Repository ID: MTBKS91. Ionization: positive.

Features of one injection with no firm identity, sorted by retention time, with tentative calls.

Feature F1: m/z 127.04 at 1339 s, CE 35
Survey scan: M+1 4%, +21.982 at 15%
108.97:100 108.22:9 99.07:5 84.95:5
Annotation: Tentative composition C6H7O3+. The call may need more than this one scan.

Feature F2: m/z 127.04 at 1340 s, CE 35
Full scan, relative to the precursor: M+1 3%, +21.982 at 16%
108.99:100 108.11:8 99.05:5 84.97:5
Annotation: Tentative composition C6H7O3+. The call may need more than this one scan.

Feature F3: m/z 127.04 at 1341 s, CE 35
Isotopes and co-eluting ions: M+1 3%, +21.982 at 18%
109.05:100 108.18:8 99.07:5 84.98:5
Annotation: Tentative composition C6H7O3+. The call may need more than this one scan.
